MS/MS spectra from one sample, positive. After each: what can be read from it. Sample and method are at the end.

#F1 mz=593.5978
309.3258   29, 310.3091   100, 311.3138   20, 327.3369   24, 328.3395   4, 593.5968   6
Fragment formulas: 327.3369 C20H43N2O+, 310.3091 C20H40NO+, 309.3258 C20H41N2+. [M+H]+ of C38H76N2O2; probably CCCCCCCCCCCCCCCCCC(=O)NCCNC(=O)CCCCCCCCCCCCCCCCC or a near isomer. Confidence 0.75. Eluted at 5.9 min.
Possible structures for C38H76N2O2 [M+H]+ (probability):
  CCCCCCCCCCCCCCCCCC(=O)NCCNC(=O)CCCCCCCCCCCCCCCCC 0.75
  other 0.25

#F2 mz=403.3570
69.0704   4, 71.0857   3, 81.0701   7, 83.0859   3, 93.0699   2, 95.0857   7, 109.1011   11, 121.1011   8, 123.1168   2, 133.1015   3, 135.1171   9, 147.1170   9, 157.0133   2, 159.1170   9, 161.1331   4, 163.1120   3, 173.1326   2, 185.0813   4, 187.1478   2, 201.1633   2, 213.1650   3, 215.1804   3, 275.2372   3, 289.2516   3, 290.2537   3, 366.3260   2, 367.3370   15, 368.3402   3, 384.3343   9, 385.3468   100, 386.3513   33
Mass differences fit H2O to 385.3468, 2 H2O to 367.3370. Fragments: 385.3468 C27H45O+, 367.3370 C27H43+, 159.1170 C12H15+, 147.1170 C11H15+, 135.1171 C10H15+, 109.1011 C8H13+. Ion formula probably C27H47O2+. Confidence 0.76. Eluted at 5.9 min.
Possible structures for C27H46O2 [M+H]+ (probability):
  7alpha-Hydroxycholesterol, CC(C)CCCC(C)C1CCC2C3C(O)C=C4CC(O)CCC4(C)C3CCC12C 0.27
  CC(C)CCCC(C)C1CCC2(O)C3CC=C4CC(O)CCC4(C)C3CCC12C 0.13
  5Alpha-Cholestan-3Beta-Ol-6-One, CC(C)CCCC(C)C1CCC2C3CC(=O)C4CC(O)CCC4(C)C3CCC12C 0.08
  CCCCCCCCC1CCC2C3CC(=O)C4CC(O)CCC4(C)C3CCC12C 0.05
  5a-hydroxy-6-ketocholestane, CC(C)CCCC(C)C1CCC2C3CC(=O)C4(O)CCCCC4(C)C3CCC12C 0.03
  other 0.44

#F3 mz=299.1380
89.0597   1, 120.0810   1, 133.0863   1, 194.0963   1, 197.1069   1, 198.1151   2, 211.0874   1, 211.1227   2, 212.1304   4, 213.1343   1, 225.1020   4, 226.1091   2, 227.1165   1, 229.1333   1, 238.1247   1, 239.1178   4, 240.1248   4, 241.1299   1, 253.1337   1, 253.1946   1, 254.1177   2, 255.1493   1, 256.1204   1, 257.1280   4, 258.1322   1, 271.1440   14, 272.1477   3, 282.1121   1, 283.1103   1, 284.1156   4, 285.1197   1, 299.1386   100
Mass differences fit CO to 271.1440, C2H2O to 257.1280, CH3NO to 254.1177, C2H4O2 to 239.1178. The ion is C17H19N2O3+. This scan alone may not settle the call. Confidence 0.94. Eluted at 5.9 min.

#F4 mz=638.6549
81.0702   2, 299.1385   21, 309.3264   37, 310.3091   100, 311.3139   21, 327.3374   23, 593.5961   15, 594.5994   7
Mass differences fit C2H7N to 593.5961. Candidate ion formulas, none certain: C40H84N3O2+ (69% of fragment height). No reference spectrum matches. Eluted at 5.9 min.

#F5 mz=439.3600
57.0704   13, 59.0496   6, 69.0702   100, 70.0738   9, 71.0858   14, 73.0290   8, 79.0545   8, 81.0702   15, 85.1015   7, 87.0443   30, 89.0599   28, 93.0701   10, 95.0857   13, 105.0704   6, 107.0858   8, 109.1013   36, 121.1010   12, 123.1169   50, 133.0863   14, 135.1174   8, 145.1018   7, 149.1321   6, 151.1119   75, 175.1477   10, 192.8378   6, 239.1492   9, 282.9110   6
Fragments with one fitting formula: 123.1169 C9H15+, 109.1013 C8H13+, 89.0599 C4H9O2+, 87.0443 C4H7O2+, 69.0702 C5H9+. Commonly read as 89.0599 (polyethylene glycol unit), though other structures fit. No confident formula. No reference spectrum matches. Eluted at 5.9 min.

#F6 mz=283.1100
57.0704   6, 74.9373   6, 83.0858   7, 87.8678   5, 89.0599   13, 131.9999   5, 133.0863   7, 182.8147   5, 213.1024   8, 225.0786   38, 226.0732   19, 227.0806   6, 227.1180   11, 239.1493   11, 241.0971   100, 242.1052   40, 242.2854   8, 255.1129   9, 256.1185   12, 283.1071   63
Main product ions: 241.0971 C14H13N2O2+, 227.1180 C14H15N2O+. C16H15N2O3+; most likely C16H14N2O3 as [M+H]+. No structure assigned. Confidence 0.71. Eluted at 6.0 min.

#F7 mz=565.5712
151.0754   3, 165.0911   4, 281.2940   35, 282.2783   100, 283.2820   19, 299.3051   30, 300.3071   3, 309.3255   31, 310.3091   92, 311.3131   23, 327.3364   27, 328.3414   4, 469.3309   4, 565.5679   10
Fragment formulas: 310.3091 C20H40NO+, 309.3255 C20H41N2+, 282.2783 C18H36NO+, 281.2940 C18H37N2+. [M+H]+ of C36H72N2O2; probably N-[2-(hexadecanoylamino)ethyl]octadecanamide, CCCCCCCCCCCCCCCCCC(=O)NCCNC(=O)CCCCCCCCCCCCCCC or a near isomer. Confidence 0.73. Eluted at 6.0 min.
Possible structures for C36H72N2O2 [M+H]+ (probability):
  N-[2-(hexadecanoylamino)ethyl]octadecanamide, CCCCCCCCCCCCCCCCCC(=O)NCCNC(=O)CCCCCCCCCCCCCCC 0.73
  other 0.27

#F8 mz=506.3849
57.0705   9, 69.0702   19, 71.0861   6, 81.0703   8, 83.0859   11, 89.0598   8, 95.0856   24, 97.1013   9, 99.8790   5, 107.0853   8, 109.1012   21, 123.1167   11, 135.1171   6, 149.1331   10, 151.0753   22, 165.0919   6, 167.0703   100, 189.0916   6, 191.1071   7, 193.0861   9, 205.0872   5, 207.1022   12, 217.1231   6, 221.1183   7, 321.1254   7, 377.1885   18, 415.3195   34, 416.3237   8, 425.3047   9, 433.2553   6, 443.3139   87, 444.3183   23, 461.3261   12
Mass differences fit C2H7N to 461.3261. Fragments: 443.3139 C28H43O4+, 415.3195 C27H43O3+, 167.0703 C9H11O3+. Ion formula probably C30H52NO5+. Confidence 0.78. Eluted at 6.0 min.

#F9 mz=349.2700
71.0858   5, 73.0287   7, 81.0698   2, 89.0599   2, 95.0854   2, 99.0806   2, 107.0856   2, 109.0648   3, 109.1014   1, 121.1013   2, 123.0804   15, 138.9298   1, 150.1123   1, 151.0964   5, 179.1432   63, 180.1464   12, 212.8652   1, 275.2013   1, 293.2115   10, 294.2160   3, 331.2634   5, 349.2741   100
Fragments with one fitting formula: 73.0287 C3H5O2+, 71.0858 C5H11+. No confident formula. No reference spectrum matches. Eluted at 6.0 min.

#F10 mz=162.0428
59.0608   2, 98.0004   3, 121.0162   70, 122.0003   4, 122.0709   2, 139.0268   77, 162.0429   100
Reads as calcium adduct ion (CaC2H10N4O2+). Confidence 0.67. Eluted at 6.0 min.

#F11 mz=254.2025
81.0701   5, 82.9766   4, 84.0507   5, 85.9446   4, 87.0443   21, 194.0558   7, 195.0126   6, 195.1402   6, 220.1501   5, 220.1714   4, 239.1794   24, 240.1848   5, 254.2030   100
No confident formula. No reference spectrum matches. Eluted at 6.0 min.

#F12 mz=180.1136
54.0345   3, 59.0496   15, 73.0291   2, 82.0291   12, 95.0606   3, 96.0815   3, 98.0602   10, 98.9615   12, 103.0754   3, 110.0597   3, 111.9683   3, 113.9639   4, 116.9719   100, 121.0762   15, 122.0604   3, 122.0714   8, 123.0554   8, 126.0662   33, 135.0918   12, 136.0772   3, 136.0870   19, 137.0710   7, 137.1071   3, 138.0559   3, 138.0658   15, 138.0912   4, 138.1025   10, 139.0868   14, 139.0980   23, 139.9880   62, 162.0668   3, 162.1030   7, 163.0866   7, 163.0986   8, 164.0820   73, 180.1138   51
Mass differences fit C3H6 to 138.0658, CH3NO to 135.0918. Main product ions: 164.0820 C8H10N3O+, 138.0658 C6H8N3O+, 136.0870 C7H10N3+, 126.0662 C5H8N3O+, 121.0762 C7H9N2+, 59.0496 C3H7O+. Ion formula probably C9H14N3O+. Confidence 0.81. Eluted at 6.0 min.

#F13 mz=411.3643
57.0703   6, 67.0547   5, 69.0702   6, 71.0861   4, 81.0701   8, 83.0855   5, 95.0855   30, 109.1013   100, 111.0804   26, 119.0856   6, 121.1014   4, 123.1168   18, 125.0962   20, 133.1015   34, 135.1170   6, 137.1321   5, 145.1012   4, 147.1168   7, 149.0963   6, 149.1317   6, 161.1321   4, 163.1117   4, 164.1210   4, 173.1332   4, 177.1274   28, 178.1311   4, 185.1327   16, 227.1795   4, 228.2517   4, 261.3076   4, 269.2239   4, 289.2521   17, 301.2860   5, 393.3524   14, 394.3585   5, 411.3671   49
Mass differences fit H2O to 393.3524. Assigned ions: 133.1015 C10H13+, 109.1013 C8H13+, 95.0855 C7H11+. Ion formula probably C29H47O+. Confidence 0.89. Eluted at 6.0 min.

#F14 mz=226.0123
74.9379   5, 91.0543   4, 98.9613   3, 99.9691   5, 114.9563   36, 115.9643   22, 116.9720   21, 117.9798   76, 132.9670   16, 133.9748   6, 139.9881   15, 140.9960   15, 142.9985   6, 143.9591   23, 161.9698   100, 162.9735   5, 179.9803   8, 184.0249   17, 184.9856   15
Likely inorganic or metal-containing ion. Confidence 0.80. Eluted at 6.0 min.

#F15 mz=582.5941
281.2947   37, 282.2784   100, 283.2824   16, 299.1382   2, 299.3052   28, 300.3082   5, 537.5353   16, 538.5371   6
Mass differences fit C2H7N to 537.5353. Main product ions: 282.2784 C18H36NO+, 281.2947 C18H37N2+. [M+NH4]+ of C36H72N2O2; probably N-[2-(hexadecanoylamino)ethyl]octadecanamide, CCCCCCCCCCCCCCCCCC(=O)NCCNC(=O)CCCCCCCCCCCCCCC or a near isomer. Confidence 0.72. Eluted at 6.1 min.
Possible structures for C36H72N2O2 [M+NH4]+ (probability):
  N-[2-(hexadecanoylamino)ethyl]octadecanamide, CCCCCCCCCCCCCCCCCC(=O)NCCNC(=O)CCCCCCCCCCCCCCC 0.72
  other 0.28

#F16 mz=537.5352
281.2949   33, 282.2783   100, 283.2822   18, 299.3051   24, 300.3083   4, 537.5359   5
Fragment formulas: 299.3051 C18H39N2O+, 282.2783 C18H36NO+, 281.2949 C18H37N2+. Tentatively N-[2-(hexadecanoylamino)ethyl]hexadecanamide, CCCCCCCCCCCCCCCC(=O)NCCNC(=O)CCCCCCCCCCCCCCC or a related isomer (C34H68N2O2, [M+H]+). Confidence 0.68. Eluted at 6.1 min.
Possible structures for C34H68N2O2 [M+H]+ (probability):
  N-[2-(hexadecanoylamino)ethyl]hexadecanamide, CCCCCCCCCCCCCCCC(=O)NCCNC(=O)CCCCCCCCCCCCCCC 0.68
  other 0.32

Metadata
Species: Rattus norvegicus
Instrument: Q Exactive
Preparation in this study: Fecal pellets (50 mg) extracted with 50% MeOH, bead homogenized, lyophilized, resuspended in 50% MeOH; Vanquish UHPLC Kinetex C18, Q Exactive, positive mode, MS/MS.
Material: feces
Title: ONR RatStudy
